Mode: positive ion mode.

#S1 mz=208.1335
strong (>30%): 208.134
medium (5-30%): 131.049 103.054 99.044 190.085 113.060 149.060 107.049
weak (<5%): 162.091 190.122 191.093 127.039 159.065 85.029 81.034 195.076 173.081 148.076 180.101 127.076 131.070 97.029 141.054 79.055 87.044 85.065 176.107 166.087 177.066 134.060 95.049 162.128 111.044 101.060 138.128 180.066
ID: The ion is C12H18NO2+. This scan alone may not settle the call. (p = 0.98). Observed at 1.5 min.
Assigned peaks: 79.055 C6H7+ | 81.034 C5H5O+ | 85.029 C4H5O2+ | 85.065 C5H9O+ | 87.044 C4H7O2+ | 95.049 C6H7O+ | 97.029 C5H5O2+ | 99.044 C5H7O2+ | 101.060 C5H9O2+ | 103.054 C8H7+ | 107.049 C7H7O+ | 111.044 C6H7O2+ (C6H11N lost) | 113.060 C6H9O2+ (C6H9N lost) | 127.076 C7H11O2+ (C5H7N lost) | 131.049 C9H7O+ (C3H11NO lost) | 134.060 C8H8NO+ (C4H10O lost) | 138.128 C9H16N+ (C3H2O2 lost) | 148.076 C9H10NO+ (C3H8O lost) | 149.060 C9H9O2+ (C3H9N lost) | 162.091 C10H12NO+ (C2H6O lost) | 162.128 C11H16N+ (CH2O2 lost) | 166.087 C9H12NO2+ (C3H6 lost) | 176.107 C11H14NO+ (CH4O lost) | 190.122 C12H16NO+ (H2O lost) | 208.134 C12H18NO2+ (precursor)

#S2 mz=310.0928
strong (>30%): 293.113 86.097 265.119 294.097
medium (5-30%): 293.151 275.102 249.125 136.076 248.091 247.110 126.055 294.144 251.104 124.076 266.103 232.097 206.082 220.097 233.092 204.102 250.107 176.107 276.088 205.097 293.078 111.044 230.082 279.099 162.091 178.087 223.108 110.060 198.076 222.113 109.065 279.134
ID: Losses from the precursor: CO2 to 266.103. Small ions: 136.076 C8H10NO+, 126.055 C6H8NO2+, 124.076 C7H10NO+, 111.044 C6H7O2+, 110.060 C6H8NO+, 109.065 C7H9O+, 86.097 C5H12N+. Often a marker: 136.076 (tyrosine immonium), 86.097 (leucine or isoleucine immonium); isomers are possible. Observed at 1.5 min.

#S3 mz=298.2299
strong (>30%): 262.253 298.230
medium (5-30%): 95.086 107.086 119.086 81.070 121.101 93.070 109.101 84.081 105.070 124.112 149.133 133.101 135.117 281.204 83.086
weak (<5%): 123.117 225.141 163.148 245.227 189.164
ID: Ion C18H33ClN+, likely [M+H]+ of C18H32ClN; structure open. (p = 0.79). Observed at 8.9 min.
Assigned peaks: 81.070 C6H9+ | 83.086 C6H11+ | 84.081 C5H10N+ | 93.070 C7H9+ | 95.086 C7H11+ | 105.070 C8H9+ | 107.086 C8H11+ | 109.101 C8H13+ | 119.086 C9H11+ | 121.101 C9H13+ | 123.117 C9H15+ | 124.112 C8H14N+ | 133.101 C10H13+ | 135.117 C10H15+ | 149.133 C11H17+ | 163.148 C12H19+ | 225.141 C14H22Cl+ (C4H11N lost) | 262.253 C18H32N+ (HCl lost) | 281.204 C18H30Cl+ (NH3 lost) | 298.230 C18H33ClN+ (precursor)

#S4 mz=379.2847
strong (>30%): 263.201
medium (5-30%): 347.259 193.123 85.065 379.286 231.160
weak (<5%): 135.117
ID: Ion C23H39O4+, likely [M+H]+ of C23H38O4; structure open. (p = 0.76). Observed at 11.4 min.
Assigned peaks: 85.065 C5H9O+ | 135.117 C10H15+ | 193.123 C12H17O2+ | 231.160 C12H23O4+ | 263.201 C17H27O2+ | 347.259 C22H35O3+ (CH4O lost) | 379.286 C23H39O4+ (precursor)

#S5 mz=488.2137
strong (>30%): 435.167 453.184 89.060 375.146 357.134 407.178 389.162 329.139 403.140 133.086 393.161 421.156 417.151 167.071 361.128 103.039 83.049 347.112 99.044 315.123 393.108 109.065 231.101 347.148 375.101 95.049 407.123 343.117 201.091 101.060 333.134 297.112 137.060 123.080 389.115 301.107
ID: Best ion formula, uncertain: C22H34NO11+. Another ion of the same compound would help confirm this. (p = 0.67). Observed at 5.1 min.
Assigned peaks: 83.049 C5H7O+ | 89.060 C4H9O2+ | 95.049 C6H7O+ | 99.044 C5H7O2+ | 101.060 C5H9O2+ | 103.039 C4H7O3+ | 109.065 C7H9O+ | 123.080 C8H11O+ | 133.086 C6H13O3+ | 137.060 C8H9O2+ | 167.071 C9H11O3+ | 201.091 C13H13O2+ | 231.101 C14H15O3+ | 329.139 C19H21O5+ | 357.134 C20H21O6+ | 361.128 C19H21O7+ | 403.140 C21H23O8+ (CH11NO3 lost) | 407.178 C17H29NO10+• | 435.167 C22H27O9+ (2 H2O + NH3 lost)

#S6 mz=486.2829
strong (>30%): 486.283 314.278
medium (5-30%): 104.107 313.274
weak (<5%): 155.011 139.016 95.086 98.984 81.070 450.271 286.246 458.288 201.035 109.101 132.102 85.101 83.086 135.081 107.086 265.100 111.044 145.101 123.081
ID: The ion is C26H41NNaO6+. Another ion of the same compound would help confirm this. Observed at 9.4 min.

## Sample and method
Source given for the study: Ocean Environmental Samples
MS platform: Q Exactive
Method: Q Exactive
Dataset: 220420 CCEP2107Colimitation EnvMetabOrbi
